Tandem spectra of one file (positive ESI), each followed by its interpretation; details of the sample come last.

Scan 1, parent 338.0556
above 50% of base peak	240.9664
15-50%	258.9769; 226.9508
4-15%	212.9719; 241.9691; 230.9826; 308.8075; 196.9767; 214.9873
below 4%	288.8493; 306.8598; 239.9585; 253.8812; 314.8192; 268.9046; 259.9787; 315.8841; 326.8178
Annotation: Likely inorganic or metal-containing ion. Confidence 0.80. It comes off at 0.0 min.

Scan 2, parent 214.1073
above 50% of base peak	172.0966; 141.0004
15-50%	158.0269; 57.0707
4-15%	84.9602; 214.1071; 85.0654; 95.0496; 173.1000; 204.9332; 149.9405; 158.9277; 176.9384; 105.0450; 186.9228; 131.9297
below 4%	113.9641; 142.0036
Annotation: Ion formula probably C10H16NO4+. Confidence 0.70. It comes off at 0.0 min.
Peak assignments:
57.0707 C4H9+
85.0654 C5H9O+
95.0496 C6H7O+
172.0966 C8H14NO3+
214.1071 precursor

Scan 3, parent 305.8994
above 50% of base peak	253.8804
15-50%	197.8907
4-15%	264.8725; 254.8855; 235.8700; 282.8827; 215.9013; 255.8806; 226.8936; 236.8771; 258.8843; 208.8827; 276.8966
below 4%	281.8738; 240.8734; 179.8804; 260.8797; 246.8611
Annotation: Likely inorganic or metal-containing ion. Confidence 0.80. It comes off at 0.2 min.

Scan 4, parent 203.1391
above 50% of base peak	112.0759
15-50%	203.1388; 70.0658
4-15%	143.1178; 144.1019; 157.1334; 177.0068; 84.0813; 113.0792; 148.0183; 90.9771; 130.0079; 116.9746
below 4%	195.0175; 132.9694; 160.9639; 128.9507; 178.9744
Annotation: Likely formula C9H18N2O3 ([M+H]+, ion C9H19N2O3+). Confidence 0.78. It comes off at 0.5 min.
Peak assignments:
70.0658 C4H8N+
84.0813 C5H10N+
112.0759 C6H10NO+
143.1178 C7H15N2O+
144.1019 C7H14NO2+
157.1334 C8H17N2O+
203.1388 precursor

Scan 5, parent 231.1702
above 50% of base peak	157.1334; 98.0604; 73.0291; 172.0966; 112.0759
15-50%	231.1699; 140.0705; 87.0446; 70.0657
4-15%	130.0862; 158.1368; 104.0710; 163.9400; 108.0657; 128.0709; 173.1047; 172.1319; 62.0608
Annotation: Ion formula probably C11H23N2O3+. Confidence 0.80. It comes off at 0.6 min.
Peak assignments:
62.0608 C2H8NO+
70.0657 C4H8N+
73.0291 C3H5O2+
87.0446 C4H7O2+
98.0604 C5H8NO+
104.0710 C4H10NO2+
108.0657 C3H10NO3+
112.0759 C6H10NO+
128.0709 C6H10NO2+
130.0862 C6H12NO2+
157.1334 C8H17N2O+
172.0966 C8H14NO3+
231.1699 precursor

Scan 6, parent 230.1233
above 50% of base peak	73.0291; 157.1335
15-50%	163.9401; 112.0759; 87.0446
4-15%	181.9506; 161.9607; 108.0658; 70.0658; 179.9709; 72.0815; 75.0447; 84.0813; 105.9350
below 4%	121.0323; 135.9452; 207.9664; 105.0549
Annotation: Ion formula probably C7H20NO7+. Confidence 0.66. It comes off at 0.6 min.
Peak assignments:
70.0658 C4H8N+
72.0815 C4H10N+
73.0291 C3H5O2+
75.0447 C3H7O2+
84.0813 C5H10N+
87.0446 C4H7O2+
108.0658 C3H10NO3+
112.0759 C6H10NO+

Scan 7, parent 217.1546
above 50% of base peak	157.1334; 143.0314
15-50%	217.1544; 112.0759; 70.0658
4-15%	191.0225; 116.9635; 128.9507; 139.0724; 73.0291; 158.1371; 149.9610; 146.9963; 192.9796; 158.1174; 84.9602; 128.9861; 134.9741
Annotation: Neutral losses: C2H4O2 to 157.1334. Small ions: 112.0759 C6H10NO+. No formula scored well. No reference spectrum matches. It comes off at 0.7 min.

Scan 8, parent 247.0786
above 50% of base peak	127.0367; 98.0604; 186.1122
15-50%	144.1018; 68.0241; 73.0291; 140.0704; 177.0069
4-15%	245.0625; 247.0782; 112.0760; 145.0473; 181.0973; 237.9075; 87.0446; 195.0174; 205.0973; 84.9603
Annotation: Ion formula probably C8H16NaO7+. Another ion of the same compound would help confirm this. Much of the strong signal is not assigned to this ion. It comes off at 0.7 min.

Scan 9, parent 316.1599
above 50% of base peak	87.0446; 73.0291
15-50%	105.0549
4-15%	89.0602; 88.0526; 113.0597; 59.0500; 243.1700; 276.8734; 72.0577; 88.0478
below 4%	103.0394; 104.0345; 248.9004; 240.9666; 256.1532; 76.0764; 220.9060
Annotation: Small ions: 105.0549 C4H9O3+, 89.0602 C4H9O2+, 87.0446 C4H7O2+. No formula scored well. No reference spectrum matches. It comes off at 0.8 min.

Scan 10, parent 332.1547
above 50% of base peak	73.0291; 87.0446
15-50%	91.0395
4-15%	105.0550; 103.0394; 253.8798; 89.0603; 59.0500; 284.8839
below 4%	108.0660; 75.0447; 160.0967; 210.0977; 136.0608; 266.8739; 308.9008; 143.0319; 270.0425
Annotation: Small ions: 105.0550 C4H9O3+, 103.0394 C4H7O3+, 91.0395 C3H7O3+, 89.0603 C4H9O2+, 87.0446 C4H7O2+. No formula scored well. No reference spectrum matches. It comes off at 0.9 min.

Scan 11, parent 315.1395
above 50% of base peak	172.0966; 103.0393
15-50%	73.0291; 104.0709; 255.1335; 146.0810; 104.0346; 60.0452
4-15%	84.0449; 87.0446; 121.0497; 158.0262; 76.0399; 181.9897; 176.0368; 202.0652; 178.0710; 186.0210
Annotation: Small ions: 146.0810 C6H12NO3+, 121.0497 C4H9O4+, 104.0709 C4H10NO2+, 104.0346 C3H6NO3+, 103.0393 C4H7O3+, 87.0446 C4H7O2+, 84.0449 C4H6NO+, 76.0399 C2H6NO2+. No formula scored well. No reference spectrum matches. It comes off at 1.0 min.

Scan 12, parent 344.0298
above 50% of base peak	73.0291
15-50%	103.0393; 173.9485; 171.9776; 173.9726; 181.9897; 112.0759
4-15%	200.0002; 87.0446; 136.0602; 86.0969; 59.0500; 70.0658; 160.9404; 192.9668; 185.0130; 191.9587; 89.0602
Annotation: Small ions: 112.0759 C6H10NO+, 103.0393 C4H7O3+, 89.0602 C4H9O2+, 87.0446 C4H7O2+, 86.0969 C5H12N+. No formula scored well. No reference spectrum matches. It comes off at 1.1 min.

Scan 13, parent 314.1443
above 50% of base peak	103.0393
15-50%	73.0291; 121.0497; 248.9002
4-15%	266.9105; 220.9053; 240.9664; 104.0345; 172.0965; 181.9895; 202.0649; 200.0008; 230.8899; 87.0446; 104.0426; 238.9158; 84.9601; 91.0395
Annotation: Ion formula probably C11H24NO9+. Confidence 0.55. It comes off at 1.1 min.
Possible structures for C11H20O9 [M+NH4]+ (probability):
COC1OCC(O)C(OC2OC(CO)C(O)C2O)C1O 0.07
COC1C(CO)OC(O)C1OC1OCC(O)C(O)C1O 0.03
OCC1OC(CO)C(OC2OCC(O)C(O)C2O)C1O 0.03
none of these 0.87
Peak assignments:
73.0291 C3H5O2+
87.0446 C4H7O2+
91.0395 C3H7O3+
103.0393 C4H7O3+
121.0497 C4H9O4+
172.0965 C8H14NO3+

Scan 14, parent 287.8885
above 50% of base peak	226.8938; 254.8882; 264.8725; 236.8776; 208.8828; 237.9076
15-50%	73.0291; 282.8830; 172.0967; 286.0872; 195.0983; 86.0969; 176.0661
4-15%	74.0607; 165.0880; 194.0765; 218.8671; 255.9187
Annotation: Small ions: 86.0969 C5H12N+. Commonly read as 86.0969 (leucine or isoleucine immonium), though other structures fit. No formula scored well. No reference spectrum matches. It comes off at 1.2 min.

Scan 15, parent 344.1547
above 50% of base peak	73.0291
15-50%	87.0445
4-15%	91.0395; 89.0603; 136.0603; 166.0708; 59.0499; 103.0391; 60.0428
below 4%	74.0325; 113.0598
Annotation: Small ions: 103.0391 C4H7O3+, 91.0395 C3H7O3+, 89.0603 C4H9O2+, 87.0445 C4H7O2+. No formula scored well. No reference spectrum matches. It comes off at 1.5 min.

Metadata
Organisms in the study include: Alternaria sp. CIGOM4, Penicillium echinulatum CONTIG4, Biatriospora sp. CIGOM2, Penicillium sp. CIGOM10
MS platform: Q Exactive Plus
Material: fungal solid rice culture extract
Extract: methanol-chloroform 1:1, defatted with hexane
Study: SELECTED DEEP SEA SEDIMENT FUNGI CIGOM 20211012
Accession: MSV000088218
